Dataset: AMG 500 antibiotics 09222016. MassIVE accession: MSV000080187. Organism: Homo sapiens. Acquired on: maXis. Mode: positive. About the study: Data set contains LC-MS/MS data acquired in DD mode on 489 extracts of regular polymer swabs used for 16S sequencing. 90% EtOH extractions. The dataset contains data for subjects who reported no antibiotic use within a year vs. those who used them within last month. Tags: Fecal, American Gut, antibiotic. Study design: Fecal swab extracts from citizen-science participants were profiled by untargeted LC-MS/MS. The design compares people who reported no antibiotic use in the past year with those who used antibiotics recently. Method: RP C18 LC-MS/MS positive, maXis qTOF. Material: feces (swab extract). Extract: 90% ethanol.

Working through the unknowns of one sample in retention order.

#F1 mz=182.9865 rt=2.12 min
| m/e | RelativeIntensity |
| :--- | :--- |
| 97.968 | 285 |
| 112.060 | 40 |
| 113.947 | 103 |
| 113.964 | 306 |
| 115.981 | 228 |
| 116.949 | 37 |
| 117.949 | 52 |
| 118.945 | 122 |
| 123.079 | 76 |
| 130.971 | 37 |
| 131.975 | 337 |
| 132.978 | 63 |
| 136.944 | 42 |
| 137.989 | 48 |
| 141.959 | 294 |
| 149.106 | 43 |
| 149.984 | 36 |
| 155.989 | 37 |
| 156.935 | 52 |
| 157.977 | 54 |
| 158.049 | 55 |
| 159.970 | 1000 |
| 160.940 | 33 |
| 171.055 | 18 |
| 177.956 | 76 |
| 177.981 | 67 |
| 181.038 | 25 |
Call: Likely inorganic or metal-containing ion. Confidence 0.80.

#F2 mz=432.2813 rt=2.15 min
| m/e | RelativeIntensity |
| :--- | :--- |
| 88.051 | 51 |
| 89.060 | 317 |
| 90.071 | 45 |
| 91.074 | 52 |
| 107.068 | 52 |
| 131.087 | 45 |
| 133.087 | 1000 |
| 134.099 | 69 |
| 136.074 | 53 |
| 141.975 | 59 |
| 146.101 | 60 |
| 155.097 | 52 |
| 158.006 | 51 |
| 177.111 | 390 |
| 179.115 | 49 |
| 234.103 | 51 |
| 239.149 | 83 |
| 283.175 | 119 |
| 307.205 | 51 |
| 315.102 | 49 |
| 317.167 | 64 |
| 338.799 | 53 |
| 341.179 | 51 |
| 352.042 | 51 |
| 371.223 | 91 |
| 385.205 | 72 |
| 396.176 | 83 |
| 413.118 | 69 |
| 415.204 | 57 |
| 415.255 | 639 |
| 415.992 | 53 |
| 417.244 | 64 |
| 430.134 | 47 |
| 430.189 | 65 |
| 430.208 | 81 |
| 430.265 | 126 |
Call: Ion formula probably C18H42NO10+. Confidence 0.74.
Annotated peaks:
  m/z 89.060 C4H9O2+
  m/z 131.087 C10H11+
  m/z 133.087 C6H13O3+

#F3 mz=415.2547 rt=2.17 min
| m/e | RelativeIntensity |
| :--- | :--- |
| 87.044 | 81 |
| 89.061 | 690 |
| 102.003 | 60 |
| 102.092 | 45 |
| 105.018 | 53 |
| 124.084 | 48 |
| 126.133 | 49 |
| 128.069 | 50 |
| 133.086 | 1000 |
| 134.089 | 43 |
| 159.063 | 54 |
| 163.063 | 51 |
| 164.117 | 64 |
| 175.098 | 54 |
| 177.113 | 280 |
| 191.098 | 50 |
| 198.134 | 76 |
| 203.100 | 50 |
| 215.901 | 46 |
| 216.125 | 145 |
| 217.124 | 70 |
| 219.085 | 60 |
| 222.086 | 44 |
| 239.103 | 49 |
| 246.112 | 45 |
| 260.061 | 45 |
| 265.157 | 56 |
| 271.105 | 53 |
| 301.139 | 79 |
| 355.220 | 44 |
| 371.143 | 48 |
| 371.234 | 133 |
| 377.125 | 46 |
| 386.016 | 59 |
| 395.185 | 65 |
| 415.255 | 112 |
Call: [M+H]+ of C18H38O10, probably Nonaethylene glycol, OCCOCCOCCOCCOCCOCCOCCOCCOCCO. Confidence 0.82.
Annotated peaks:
  m/z 87.044 C4H7O2+
  m/z 105.018 C3H5O4+
  m/z 133.086 C6H13O3+ from *CCOCCOCCO
  m/z 175.098 C8H15O4+
  m/z 177.113 C8H17O4+ from *CCOCCOCCOCCO
  m/z 217.124 C14H17O2+
  m/z 271.105 C9H19O9+
  m/z 415.255 precursor
Chance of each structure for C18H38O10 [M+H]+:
  Nonaethylene glycol, OCCOCCOCCOCCOCCOCCOCCOCCOCCO, p=0.82
  other, p=0.18

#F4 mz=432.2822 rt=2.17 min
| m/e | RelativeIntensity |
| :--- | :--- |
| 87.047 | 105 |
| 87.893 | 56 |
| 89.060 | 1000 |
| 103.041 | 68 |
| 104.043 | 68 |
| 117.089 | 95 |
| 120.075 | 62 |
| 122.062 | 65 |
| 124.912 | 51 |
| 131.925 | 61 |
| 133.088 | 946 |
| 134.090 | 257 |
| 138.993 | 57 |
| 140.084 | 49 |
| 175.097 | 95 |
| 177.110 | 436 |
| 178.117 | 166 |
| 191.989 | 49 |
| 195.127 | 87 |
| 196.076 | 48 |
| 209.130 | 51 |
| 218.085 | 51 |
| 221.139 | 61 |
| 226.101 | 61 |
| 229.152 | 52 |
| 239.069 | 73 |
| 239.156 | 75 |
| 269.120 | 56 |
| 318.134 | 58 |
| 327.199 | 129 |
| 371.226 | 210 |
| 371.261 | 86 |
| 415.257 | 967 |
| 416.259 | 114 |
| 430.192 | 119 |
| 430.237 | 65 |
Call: Ion formula probably C18H42NO10+. A better scan would help confirm this.

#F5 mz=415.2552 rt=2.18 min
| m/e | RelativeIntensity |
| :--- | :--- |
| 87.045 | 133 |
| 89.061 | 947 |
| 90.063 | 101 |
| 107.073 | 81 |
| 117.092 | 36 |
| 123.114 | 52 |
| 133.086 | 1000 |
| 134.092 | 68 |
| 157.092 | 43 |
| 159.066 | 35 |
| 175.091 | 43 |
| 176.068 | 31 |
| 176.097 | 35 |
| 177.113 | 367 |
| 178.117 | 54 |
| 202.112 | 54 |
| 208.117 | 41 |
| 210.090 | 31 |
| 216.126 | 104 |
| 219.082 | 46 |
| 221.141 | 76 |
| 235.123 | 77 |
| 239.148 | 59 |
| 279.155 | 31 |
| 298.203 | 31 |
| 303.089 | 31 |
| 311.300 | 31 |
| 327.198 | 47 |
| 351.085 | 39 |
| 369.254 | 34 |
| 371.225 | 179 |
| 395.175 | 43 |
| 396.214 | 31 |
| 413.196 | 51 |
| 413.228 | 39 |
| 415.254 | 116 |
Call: [M+H]+ of C18H38O10, probably Nonaethylene glycol, OCCOCCOCCOCCOCCOCCOCCOCCOCCO. Class: Organooxygen compounds. A better scan would help confirm this. Confidence 0.90.
Annotated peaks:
  m/z 87.045 C4H7O2+
  m/z 89.061 C4H9O2+ from *CCOCCO
  m/z 133.086 C6H13O3+ from *CCOCCOCCO
  m/z 177.113 C8H17O4+ from *CCOCCOCCOCCO
  m/z 415.254 precursor
Chance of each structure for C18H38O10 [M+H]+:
  Nonaethylene glycol, OCCOCCOCCOCCOCCOCCOCCOCCOCCO, p=0.90
  other, p=0.10

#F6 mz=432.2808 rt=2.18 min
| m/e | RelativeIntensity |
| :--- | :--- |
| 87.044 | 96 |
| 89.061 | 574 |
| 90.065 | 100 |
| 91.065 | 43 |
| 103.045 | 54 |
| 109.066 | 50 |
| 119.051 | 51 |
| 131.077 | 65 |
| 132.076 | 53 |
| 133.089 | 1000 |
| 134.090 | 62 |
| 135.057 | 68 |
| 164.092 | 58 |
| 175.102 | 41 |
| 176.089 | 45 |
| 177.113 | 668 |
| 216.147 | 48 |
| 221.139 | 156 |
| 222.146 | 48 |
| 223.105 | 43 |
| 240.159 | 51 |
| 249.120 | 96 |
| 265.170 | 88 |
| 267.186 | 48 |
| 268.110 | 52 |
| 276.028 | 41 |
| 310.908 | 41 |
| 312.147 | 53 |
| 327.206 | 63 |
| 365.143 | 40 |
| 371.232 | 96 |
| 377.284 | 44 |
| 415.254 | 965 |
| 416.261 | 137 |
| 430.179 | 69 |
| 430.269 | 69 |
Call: Ion formula probably C18H42NO10+. A better scan would help confirm this. Confidence 0.72.
Annotated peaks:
  m/z 87.044 C4H7O2+
  m/z 109.066 C7H9O+
  m/z 133.089 C9H11N+•
  m/z 177.113 C8H17O4+
  m/z 221.139 C10H21O5+

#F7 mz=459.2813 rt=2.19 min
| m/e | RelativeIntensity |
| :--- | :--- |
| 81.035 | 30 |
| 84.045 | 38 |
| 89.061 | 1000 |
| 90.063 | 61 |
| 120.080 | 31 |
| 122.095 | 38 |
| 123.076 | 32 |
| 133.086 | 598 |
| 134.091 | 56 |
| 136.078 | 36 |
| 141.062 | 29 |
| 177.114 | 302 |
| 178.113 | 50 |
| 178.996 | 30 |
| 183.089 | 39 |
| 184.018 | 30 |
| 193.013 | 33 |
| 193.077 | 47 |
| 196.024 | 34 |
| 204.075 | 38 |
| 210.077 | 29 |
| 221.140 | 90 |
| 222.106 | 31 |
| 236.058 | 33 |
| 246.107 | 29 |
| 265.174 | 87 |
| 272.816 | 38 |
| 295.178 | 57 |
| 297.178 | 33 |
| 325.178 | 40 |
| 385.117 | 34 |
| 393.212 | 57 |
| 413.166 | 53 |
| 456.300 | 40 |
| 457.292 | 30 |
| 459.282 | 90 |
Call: [M+H]+ of C20H42O11, probably decaethylene glycol, OCCOCCOCCOCCOCCOCCOCCOCCOCCOCCO. Confidence 0.82.
Annotated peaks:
  m/z 89.061 C4H9O2+ from *CCOCCO
  m/z 133.086 C6H13O3+ from *CCOCCOCCO
  m/z 177.114 C8H17O4+ from *CCOCCOCCOCCO
  m/z 221.140 C10H21O5+ from *CCOCCOCCOCCOCCO
  m/z 295.178 C13H27O7+ from *COCCOCCOCCOCCOCCOCCO
  m/z 459.282 precursor
Chance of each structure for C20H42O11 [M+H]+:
  decaethylene glycol, OCCOCCOCCOCCOCCOCCOCCOCCOCCOCCO, p=0.82
  other, p=0.18

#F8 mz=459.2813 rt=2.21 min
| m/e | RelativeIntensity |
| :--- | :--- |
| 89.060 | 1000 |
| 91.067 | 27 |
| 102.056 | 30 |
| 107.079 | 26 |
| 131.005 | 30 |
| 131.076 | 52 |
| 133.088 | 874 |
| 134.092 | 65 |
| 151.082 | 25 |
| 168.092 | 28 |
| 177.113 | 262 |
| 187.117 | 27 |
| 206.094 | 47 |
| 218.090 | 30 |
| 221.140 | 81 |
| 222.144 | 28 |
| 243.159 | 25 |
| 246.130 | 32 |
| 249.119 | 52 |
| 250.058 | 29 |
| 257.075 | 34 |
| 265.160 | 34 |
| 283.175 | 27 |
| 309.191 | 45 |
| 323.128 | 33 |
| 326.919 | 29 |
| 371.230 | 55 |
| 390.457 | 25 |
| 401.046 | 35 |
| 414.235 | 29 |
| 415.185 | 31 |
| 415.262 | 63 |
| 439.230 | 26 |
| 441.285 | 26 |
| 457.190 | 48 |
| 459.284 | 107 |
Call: [M+H]+ of C20H42O11, probably decaethylene glycol, OCCOCCOCCOCCOCCOCCOCCOCCOCCOCCO. Class: Organooxygen compounds. Confidence 0.85.
Annotated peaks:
  m/z 89.060 C4H9O2+ from *CCOCCO
  m/z 133.088 C6H13O3+ from *CCOCCOCCO
  m/z 177.113 C8H17O4+ from *CCOCCOCCOCCO
  m/z 221.140 C10H21O5+ from *CCOCCOCCOCCOCCO
  m/z 371.230 C16H35O9+ from *OCCOCCOCCOCCOCCOCCOCCOCCO
  m/z 459.284 precursor
Chance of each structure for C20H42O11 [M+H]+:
  decaethylene glycol, OCCOCCOCCOCCOCCOCCOCCOCCOCCOCCO, p=0.85
  other, p=0.15

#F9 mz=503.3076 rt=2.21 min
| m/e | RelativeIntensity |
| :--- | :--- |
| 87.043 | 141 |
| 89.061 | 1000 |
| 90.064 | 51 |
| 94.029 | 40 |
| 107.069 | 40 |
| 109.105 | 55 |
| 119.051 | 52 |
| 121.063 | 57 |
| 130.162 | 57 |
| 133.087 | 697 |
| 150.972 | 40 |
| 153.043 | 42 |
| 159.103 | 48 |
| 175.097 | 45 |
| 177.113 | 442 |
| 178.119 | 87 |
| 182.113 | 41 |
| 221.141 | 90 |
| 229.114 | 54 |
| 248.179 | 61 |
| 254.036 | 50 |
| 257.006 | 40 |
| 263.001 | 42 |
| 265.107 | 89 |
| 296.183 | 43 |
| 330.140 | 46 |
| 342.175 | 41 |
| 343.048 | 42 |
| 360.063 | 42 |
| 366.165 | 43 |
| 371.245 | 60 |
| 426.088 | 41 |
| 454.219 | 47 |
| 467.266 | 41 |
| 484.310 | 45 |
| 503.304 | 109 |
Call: [M+H]+ of C22H46O12, probably undecaethylene glycol, OCCOCCOCCOCCOCCOCCOCCOCCOCCOCCOCCO. Confidence 0.90.
Annotated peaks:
  m/z 89.061 C4H9O2+ from *CCOCCO
  m/z 119.051 C8H7O+
  m/z 133.087 C6H13O3+ from *CCOCCOCCO
  m/z 159.103 C8H15O3+
  m/z 177.113 C8H17O4+ from *CCOCCOCCOCCO
  m/z 371.245 C20H35O6+
  m/z 503.304 precursor
Chance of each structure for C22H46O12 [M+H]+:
  undecaethylene glycol, OCCOCCOCCOCCOCCOCCOCCOCCOCCOCCOCCO, p=0.90
  other, p=0.10

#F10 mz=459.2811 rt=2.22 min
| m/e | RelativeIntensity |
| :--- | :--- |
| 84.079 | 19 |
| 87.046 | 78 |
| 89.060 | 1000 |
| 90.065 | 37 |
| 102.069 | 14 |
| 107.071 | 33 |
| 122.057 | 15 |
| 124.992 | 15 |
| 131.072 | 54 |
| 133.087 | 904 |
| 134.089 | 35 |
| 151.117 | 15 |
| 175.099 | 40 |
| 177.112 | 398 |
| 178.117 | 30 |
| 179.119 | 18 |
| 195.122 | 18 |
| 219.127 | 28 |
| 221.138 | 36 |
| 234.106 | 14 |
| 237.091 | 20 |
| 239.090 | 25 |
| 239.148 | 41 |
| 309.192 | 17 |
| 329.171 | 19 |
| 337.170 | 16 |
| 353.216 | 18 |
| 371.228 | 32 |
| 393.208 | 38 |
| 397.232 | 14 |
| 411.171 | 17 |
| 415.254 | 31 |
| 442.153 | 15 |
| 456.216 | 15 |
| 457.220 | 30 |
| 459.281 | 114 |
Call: [M+H]+ of C20H42O11, probably decaethylene glycol, OCCOCCOCCOCCOCCOCCOCCOCCOCCOCCO. A better scan would help confirm this. Confidence 0.77.
Annotated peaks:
  m/z 89.060 C4H9O2+ from *CCOCCO
  m/z 131.072 C6H11O3+
  m/z 133.087 C6H13O3+ from *CCOCCOCCO
  m/z 175.099 C8H15O4+
  m/z 459.281 precursor
Chance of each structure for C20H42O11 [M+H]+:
  decaethylene glycol, OCCOCCOCCOCCOCCOCCOCCOCCOCCOCCO, p=0.77
  other, p=0.23

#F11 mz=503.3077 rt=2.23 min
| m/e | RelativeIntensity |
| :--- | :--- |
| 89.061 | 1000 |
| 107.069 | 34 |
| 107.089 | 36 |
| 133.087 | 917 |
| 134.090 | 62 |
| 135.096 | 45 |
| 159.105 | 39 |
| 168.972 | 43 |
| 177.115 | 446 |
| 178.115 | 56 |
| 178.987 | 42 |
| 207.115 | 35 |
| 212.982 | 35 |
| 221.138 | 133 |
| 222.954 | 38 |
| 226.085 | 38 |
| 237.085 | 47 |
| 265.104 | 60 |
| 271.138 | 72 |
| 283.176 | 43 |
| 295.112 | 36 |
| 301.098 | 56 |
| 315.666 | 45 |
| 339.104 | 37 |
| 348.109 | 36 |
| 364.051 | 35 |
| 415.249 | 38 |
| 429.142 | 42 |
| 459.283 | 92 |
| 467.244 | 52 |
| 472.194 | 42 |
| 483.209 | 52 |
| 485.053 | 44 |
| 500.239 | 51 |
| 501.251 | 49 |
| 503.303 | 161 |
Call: [M+H]+ of C22H46O12, probably undecaethylene glycol, OCCOCCOCCOCCOCCOCCOCCOCCOCCOCCOCCO. A better scan would help confirm this. Confidence 0.78.
Annotated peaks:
  m/z 89.061 C4H9O2+ from *CCOCCO
  m/z 133.087 C6H13O3+ from *CCOCCOCCO
  m/z 283.176 C12H27O7+ from *OCCOCCOCCOCCOCCOCCO
  m/z 459.283 C20H43O11+ (loss of C2H4O)
Chance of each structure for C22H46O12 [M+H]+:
  undecaethylene glycol, OCCOCCOCCOCCOCCOCCOCCOCCOCCOCCOCCO, p=0.78
  other, p=0.22

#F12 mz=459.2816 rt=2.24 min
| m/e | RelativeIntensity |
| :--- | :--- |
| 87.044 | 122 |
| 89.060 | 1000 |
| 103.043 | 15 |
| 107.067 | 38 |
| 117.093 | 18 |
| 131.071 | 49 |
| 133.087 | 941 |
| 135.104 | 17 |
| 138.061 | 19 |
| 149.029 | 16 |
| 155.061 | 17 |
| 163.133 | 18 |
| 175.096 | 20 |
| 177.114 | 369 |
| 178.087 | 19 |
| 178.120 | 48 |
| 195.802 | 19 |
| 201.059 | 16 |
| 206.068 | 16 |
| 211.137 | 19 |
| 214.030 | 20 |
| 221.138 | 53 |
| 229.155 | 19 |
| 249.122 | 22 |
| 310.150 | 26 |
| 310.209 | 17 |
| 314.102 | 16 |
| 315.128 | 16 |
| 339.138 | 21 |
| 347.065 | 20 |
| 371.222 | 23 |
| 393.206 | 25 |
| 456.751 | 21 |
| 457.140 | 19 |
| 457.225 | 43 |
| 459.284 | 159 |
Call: [M+H]+ of C20H42O11, probably decaethylene glycol, OCCOCCOCCOCCOCCOCCOCCOCCOCCOCCO. Confidence 0.88.
Annotated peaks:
  m/z 87.044 C4H7O2+
  m/z 89.060 C4H9O2+ from *CCOCCO
  m/z 131.071 C6H11O3+
  m/z 133.087 C6H13O3+ from *CCOCCOCCO
  m/z 177.114 C8H17O4+ from *CCOCCOCCOCCO
  m/z 459.284 precursor
Chance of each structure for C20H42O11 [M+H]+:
  decaethylene glycol, OCCOCCOCCOCCOCCOCCOCCOCCOCCOCCO, p=0.88
  other, p=0.12

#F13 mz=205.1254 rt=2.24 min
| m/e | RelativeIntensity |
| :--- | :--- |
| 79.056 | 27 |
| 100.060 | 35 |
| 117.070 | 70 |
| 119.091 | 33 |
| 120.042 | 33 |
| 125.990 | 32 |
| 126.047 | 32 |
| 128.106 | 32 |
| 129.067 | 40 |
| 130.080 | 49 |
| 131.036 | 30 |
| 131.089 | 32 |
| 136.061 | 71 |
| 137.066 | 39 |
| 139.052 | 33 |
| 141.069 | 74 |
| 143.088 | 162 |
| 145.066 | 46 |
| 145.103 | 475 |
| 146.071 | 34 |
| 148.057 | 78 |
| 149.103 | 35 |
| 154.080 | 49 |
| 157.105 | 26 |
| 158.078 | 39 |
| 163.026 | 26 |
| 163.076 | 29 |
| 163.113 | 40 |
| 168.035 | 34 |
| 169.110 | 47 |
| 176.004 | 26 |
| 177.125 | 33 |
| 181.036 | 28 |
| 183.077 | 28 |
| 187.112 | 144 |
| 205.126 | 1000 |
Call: Low-mass fragments fit 163.113 C11H15O+, 145.103 C11H13+. No confident formula. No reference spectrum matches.

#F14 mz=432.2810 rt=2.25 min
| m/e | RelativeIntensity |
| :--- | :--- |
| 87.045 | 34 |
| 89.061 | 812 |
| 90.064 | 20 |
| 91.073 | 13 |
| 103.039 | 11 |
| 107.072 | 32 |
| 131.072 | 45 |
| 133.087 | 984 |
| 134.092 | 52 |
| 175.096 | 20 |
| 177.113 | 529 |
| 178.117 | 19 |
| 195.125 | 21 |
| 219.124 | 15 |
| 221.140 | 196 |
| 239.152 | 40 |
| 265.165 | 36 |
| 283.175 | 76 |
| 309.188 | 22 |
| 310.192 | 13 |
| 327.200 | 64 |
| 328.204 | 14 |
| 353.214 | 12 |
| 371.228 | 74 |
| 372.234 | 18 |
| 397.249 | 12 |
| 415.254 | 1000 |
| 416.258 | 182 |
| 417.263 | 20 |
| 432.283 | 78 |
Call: Ion formula C18H42NO10+; adduct and structure open. This ion alone may not settle the call. Confidence 0.95.
Annotated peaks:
  m/z 89.061 C4H9O2+
  m/z 133.087 C6H13O3+
  m/z 177.113 C8H17O4+
  m/z 221.140 C10H21O5+
  m/z 432.283 precursor

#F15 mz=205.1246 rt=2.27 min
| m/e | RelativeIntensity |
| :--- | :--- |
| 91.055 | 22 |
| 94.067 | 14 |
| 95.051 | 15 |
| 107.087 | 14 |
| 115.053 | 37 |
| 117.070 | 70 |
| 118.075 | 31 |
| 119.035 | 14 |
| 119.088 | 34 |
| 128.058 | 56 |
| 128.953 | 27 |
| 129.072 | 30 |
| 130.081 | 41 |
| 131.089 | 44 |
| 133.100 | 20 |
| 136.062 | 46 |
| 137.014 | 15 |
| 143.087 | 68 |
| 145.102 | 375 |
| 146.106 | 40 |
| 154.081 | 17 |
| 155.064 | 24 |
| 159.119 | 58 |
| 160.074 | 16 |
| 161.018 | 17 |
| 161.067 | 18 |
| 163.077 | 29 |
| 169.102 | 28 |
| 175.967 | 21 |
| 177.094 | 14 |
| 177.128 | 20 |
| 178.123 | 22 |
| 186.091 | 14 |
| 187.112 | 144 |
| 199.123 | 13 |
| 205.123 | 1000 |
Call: Mass differences fit CH2O2 to 159.119. Low-mass fragments fit 145.102 C11H13+, 91.055 C7H7+. No confident formula. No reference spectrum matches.

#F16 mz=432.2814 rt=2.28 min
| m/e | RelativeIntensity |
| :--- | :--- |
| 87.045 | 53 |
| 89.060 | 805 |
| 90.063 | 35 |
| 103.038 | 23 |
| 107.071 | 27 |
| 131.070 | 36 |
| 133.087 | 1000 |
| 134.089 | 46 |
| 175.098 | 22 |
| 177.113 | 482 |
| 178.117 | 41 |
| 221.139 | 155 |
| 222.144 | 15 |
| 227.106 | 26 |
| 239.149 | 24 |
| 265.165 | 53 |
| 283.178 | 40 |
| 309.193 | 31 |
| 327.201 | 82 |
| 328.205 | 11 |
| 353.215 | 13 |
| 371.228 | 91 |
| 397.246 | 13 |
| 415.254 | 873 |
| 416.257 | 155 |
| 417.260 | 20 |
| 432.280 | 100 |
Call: Tentatively Nonaethylene glycol, OCCOCCOCCOCCOCCOCCOCCOCCOCCO (C18H38O10, [M+NH4]+). This ion alone may not settle the call. Confidence 0.56.
Annotated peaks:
  m/z 87.045 C4H7O2+
  m/z 89.060 C4H9O2+
  m/z 133.087 C6H13O3+
  m/z 177.113 C8H17O4+
  m/z 221.139 C10H21O5+
  m/z 432.280 precursor
